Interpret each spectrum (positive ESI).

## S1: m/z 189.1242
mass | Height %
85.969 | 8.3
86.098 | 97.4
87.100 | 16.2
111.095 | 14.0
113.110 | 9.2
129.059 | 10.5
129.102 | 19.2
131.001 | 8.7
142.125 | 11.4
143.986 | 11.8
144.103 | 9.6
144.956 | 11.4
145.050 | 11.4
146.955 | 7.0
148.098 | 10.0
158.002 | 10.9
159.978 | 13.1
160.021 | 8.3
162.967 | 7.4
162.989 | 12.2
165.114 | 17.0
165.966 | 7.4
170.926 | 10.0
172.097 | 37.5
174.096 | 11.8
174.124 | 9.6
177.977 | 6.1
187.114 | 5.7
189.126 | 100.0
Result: Neutral losses: NH3 to 172.097, C2H4O2 to 129.102. Low-mass fragments fit 144.103 C7H14NO2+, 129.102 C6H13N2O+. It comes off at 1.0 min.

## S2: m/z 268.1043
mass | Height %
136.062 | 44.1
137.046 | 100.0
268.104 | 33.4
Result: [M+H]+ of C10H13N5O4, probably Adenosine, Nc1ncnc2c1ncn2C1OC(CO)C(O)C1O. Estimated probability 0.77. It comes off at 1.1 min.
Peak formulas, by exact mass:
- m/z 268.104 C10H14N5O4+ (precursor)
- m/z 137.046 C5H5N4O+
- m/z 136.062 C5H6N5+ protonated adenine
Chance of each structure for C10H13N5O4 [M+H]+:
- Adenosine, Nc1ncnc2c1ncn2C1OC(CO)C(O)C1O 0.77
- none of these 0.23

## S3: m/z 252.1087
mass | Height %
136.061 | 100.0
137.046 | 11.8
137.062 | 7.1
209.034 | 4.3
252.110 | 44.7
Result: Tentatively Deoxyadenosine, Nc1ncnc2c1ncn2C1CC(O)C(CO)O1 (C10H13N5O3, [M+H]+). Estimated probability 0.57. It comes off at 1.1 min.
Peak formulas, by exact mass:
- m/z 252.110 C10H14N5O3+ (precursor)
- m/z 137.046 C5H5N4O+
- m/z 136.061 C5H6N5+
Chance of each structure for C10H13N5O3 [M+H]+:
- Deoxyadenosine, Nc1ncnc2c1ncn2C1CC(O)C(CO)O1 0.57
- 5'-deoxyadenosine, CC1OC(n2cnc3c(N)ncnc32)C(O)C1O 0.04
- cordycepin, Nc1ncnc2c1ncn2C1OC(CO)CC1O 0.04
- none of these 0.35

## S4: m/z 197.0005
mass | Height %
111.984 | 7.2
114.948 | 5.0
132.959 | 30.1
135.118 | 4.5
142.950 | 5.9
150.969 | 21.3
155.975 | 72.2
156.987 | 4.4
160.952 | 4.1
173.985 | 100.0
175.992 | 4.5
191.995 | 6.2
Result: Reads as inorganic or metal-containing ion. Estimated probability 0.80. It comes off at 1.1 min.

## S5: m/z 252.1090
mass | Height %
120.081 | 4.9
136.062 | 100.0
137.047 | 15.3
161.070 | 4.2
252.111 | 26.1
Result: Tentatively Deoxyadenosine, Nc1ncnc2c1ncn2C1CC(O)C(CO)O1 (C10H13N5O3, [M+H]+). Estimated probability 0.52. It comes off at 1.1 min.
Peak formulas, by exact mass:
- m/z 252.111 C10H14N5O3+ (precursor)
- m/z 137.047 C7H7NO2+•
- m/z 136.062 C5H6N5+
- m/z 120.081 C8H10N+
Chance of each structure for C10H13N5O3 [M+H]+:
- Deoxyadenosine, Nc1ncnc2c1ncn2C1CC(O)C(CO)O1 0.52
- cordycepin, Nc1ncnc2c1ncn2C1OC(CO)CC1O 0.10
- 5'-deoxyadenosine, CC1OC(n2cnc3c(N)ncnc32)C(O)C1O 0.07
- none of these 0.31

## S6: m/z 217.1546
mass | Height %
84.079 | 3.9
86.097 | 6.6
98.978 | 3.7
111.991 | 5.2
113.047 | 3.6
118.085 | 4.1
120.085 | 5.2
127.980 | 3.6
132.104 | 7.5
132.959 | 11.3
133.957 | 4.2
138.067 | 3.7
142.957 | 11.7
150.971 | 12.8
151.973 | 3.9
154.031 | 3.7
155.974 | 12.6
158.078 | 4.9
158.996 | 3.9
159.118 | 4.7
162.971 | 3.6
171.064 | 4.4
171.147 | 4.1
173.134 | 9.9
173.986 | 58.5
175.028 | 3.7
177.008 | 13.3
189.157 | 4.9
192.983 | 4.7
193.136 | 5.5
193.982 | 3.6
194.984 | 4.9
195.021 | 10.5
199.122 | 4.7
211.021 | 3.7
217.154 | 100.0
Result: Ion formula C10H21N2O3+; adduct and structure open. A better scan would help confirm this. Some main peaks are unassigned, so the spectrum may be mixed. It comes off at 1.1 min.

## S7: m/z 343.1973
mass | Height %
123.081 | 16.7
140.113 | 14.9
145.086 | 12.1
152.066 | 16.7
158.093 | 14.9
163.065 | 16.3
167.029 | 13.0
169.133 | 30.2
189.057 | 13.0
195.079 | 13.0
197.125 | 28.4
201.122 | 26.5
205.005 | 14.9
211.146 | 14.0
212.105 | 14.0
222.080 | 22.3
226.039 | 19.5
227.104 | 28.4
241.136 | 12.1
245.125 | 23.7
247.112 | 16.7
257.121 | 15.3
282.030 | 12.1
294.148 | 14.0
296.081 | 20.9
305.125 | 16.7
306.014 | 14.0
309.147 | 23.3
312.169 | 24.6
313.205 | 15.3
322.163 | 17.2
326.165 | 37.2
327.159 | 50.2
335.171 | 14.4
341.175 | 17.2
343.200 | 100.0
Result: Ion formula probably C15H27N4O5+. The call may need more than this one scan. Some main peaks are unassigned, so the spectrum may be mixed. It comes off at 1.1 min.

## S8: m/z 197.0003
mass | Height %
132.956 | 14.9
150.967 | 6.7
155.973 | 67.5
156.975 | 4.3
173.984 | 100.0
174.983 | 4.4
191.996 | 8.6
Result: Reads as inorganic or metal-containing ion. Estimated probability 0.80. It comes off at 1.1 min.

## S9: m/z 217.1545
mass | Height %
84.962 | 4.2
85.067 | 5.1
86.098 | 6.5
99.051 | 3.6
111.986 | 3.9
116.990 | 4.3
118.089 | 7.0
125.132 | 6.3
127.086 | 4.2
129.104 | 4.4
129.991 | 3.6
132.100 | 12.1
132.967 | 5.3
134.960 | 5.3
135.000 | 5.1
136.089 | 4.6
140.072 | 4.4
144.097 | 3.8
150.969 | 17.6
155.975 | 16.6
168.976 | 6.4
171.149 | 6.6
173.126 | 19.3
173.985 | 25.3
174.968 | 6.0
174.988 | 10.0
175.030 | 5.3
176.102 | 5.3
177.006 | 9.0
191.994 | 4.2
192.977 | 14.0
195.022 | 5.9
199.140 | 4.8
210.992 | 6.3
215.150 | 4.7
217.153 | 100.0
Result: Neutral losses: CH2O2 to 171.149. Low-mass fragments fit 125.132 C9H17+. It comes off at 1.1 min.

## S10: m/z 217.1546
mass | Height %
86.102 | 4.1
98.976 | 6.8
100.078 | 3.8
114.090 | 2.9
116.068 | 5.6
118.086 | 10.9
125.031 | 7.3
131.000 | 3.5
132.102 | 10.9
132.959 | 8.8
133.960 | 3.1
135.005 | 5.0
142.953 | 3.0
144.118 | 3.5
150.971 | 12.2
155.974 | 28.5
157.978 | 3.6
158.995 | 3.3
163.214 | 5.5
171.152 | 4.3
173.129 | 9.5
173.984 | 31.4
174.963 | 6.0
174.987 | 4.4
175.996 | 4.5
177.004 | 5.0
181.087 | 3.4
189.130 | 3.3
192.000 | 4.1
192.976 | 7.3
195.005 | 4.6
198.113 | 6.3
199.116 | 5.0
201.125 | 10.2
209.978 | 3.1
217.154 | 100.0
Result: Ion formula C10H21N2O3+; adduct and structure open. A better scan would help confirm this. It comes off at 1.1 min.

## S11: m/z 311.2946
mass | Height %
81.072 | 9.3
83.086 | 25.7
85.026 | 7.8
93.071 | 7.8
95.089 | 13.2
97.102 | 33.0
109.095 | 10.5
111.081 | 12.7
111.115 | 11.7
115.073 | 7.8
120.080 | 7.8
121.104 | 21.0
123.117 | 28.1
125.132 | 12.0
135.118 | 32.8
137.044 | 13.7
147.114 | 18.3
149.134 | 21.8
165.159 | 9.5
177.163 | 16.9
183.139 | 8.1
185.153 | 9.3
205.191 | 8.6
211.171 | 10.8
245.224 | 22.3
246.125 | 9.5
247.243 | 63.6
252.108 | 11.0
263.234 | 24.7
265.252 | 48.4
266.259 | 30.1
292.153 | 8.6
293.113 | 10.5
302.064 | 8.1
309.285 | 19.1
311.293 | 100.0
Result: Low-mass fragments fit 125.132 C9H17+, 123.117 C9H15+, 93.071 C7H9+, 83.086 C6H11+. It comes off at 1.2 min.

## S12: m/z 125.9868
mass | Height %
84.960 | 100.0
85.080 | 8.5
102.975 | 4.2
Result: Ion formula probably C3H6Cl2N+. A better scan would help confirm this. Estimated probability 0.82. It comes off at 1.2 min.
Peak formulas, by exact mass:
- m/z 84.960 CH3Cl2+ (loss of C2H3N)

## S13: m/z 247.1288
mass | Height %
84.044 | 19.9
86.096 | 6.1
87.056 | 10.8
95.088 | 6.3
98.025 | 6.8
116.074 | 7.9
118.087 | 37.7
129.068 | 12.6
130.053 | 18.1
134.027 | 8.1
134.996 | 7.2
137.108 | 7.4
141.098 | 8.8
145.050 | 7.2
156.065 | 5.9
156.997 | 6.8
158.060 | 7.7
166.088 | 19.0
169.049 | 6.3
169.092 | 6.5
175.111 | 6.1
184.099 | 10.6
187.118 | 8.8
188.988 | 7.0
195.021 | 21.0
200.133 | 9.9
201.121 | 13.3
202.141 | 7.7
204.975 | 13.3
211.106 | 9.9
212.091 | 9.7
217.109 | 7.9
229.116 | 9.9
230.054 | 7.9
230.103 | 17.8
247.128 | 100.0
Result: Ion formula probably C10H19N2O5+. It comes off at 1.2 min.

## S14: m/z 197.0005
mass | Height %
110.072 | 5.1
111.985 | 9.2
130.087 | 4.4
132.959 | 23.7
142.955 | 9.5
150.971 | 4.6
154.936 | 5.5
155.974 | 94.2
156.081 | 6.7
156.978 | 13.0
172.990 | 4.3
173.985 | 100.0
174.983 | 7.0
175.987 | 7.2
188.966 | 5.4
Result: Reads as inorganic or metal-containing ion. Estimated probability 0.80. It comes off at 1.2 min.

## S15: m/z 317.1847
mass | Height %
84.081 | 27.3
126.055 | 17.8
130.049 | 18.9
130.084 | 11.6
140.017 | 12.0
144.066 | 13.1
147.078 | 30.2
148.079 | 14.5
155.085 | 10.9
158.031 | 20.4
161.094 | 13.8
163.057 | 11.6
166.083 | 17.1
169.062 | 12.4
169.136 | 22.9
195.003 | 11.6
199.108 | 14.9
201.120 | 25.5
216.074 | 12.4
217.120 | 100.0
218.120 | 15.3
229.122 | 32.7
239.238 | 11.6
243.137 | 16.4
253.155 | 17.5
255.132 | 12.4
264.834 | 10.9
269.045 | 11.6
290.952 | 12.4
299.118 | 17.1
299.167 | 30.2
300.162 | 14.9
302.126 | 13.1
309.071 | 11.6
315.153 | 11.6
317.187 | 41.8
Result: Low-mass fragments fit 155.085 C12H11+, 144.066 C6H10NO3+, 126.055 C6H8NO2+, 84.081 C5H10N+. Often a marker: 84.081 (lysine or pipecolate immonium); isomers are possible. It comes off at 1.2 min.

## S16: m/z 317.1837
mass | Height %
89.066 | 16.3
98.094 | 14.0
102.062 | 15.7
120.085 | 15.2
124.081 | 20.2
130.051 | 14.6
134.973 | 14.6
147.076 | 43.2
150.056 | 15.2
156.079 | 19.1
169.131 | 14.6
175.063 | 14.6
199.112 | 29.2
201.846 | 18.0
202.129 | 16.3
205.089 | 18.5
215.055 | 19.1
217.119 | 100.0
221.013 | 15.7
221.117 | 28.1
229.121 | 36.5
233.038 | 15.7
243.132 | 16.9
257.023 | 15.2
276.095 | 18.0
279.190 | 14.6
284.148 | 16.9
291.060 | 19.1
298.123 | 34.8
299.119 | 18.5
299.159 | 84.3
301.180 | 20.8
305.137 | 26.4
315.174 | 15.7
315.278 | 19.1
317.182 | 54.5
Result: Ion formula probably C13H25N4O5+. A better scan would help confirm this. It comes off at 1.2 min.

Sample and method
Species: Mus musculus
Acquired on: maXis
Preparation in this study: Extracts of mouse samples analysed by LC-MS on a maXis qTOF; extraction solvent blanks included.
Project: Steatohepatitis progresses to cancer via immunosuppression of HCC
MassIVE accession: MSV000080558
